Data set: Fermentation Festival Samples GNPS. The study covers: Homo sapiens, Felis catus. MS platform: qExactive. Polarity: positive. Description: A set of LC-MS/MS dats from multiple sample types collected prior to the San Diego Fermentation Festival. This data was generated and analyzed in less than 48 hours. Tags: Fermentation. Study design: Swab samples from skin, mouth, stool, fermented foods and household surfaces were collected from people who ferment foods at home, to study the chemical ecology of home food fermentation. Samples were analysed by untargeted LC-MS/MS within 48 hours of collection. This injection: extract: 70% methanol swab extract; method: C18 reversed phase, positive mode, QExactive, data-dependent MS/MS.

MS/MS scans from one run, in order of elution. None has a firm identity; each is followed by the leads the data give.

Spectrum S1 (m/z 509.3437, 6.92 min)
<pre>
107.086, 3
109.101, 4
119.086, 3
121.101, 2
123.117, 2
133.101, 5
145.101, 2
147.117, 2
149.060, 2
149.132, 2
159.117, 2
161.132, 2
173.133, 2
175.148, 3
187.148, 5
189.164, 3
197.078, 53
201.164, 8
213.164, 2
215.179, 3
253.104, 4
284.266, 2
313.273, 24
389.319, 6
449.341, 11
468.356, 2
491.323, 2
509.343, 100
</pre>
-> Low-mass fragments fit 133.101 C10H13+, 109.101 C8H13+, 107.086 C8H11+. No formula scored well. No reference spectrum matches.

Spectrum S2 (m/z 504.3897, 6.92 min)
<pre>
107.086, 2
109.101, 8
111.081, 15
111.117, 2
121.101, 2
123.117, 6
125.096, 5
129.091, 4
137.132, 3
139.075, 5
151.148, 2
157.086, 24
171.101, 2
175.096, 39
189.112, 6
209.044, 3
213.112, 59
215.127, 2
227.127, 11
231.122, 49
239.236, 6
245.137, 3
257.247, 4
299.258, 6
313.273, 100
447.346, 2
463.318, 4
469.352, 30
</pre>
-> Low-mass fragments fit 123.117 C9H15+, 111.081 C7H11O+, 109.101 C8H13+. No formula scored well. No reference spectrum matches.

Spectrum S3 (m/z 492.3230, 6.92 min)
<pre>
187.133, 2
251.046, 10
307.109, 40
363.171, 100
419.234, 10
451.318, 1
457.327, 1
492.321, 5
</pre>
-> No formula scored well. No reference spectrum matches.

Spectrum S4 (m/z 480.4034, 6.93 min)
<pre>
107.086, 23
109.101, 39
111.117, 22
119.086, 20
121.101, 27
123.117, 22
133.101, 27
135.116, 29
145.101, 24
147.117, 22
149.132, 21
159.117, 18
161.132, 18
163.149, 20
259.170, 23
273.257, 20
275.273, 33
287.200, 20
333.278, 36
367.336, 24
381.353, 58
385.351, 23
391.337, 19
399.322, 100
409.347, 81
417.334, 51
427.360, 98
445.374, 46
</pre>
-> Low-mass fragments fit 163.149 C12H19+, 161.132 C12H17+, 159.117 C12H15+, 149.132 C11H17+, 147.117 C11H15+, 145.101 C11H13+, 135.116 C10H15+, 133.101 C10H13+, 123.117 C9H15+, 119.086 C9H11+, 111.117 C8H15+, 109.101 C8H13+, 107.086 C8H11+. No formula scored well. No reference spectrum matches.

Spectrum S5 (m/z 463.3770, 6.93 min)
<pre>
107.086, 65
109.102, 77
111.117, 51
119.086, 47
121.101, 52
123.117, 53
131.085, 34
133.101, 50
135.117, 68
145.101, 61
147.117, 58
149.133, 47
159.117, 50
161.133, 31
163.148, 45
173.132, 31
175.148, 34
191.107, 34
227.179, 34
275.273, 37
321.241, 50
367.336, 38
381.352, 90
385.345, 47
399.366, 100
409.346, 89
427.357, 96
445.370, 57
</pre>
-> Low-mass fragments fit 173.132 C13H17+, 163.148 C12H19+, 161.133 C12H17+, 159.117 C12H15+, 149.133 C11H17+, 147.117 C11H15+, 145.101 C11H13+, 135.117 C10H15+, 133.101 C10H13+, 131.085 C10H11+, 123.117 C9H15+, 119.086 C9H11+, 111.117 C8H15+, 109.102 C8H13+, 107.086 C8H11+. No formula scored well. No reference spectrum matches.

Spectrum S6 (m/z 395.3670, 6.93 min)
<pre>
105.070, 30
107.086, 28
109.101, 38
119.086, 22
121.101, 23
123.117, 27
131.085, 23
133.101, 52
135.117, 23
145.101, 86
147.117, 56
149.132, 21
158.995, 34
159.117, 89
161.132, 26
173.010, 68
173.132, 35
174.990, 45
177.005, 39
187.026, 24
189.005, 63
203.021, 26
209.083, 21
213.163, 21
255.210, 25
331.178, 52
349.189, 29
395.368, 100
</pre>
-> Low-mass fragments fit 173.132 C13H17+, 161.132 C12H17+, 159.117 C12H15+, 149.132 C11H17+, 147.117 C11H15+, 145.101 C11H13+, 135.117 C10H15+, 133.101 C10H13+, 131.085 C10H11+, 123.117 C9H15+, 119.086 C9H11+, 109.101 C8H13+, 107.086 C8H11+, 105.070 C8H9+. No formula scored well. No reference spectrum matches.

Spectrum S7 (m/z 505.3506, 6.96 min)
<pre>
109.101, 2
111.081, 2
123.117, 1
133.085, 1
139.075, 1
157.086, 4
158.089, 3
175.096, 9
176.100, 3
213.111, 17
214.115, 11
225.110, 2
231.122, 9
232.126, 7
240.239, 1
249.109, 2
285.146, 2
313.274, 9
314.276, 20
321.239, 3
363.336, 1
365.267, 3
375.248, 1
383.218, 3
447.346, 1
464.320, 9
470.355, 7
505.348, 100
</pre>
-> Low-mass fragments fit 123.117 C9H15+, 111.081 C7H11O+, 109.101 C8H13+. No formula scored well. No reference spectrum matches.

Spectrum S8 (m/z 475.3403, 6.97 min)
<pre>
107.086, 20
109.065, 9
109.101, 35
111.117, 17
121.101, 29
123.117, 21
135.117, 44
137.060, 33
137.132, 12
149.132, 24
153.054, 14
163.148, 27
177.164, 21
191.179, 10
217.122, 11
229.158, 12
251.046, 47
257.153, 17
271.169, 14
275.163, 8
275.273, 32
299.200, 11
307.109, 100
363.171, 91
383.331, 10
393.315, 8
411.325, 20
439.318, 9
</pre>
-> Low-mass fragments fit 163.148 C12H19+, 149.132 C11H17+, 137.132 C10H17+, 135.117 C10H15+, 123.117 C9H15+, 111.117 C8H15+, 109.101 C8H13+, 109.065 C7H9O+, 107.086 C8H11+. No formula scored well. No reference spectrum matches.
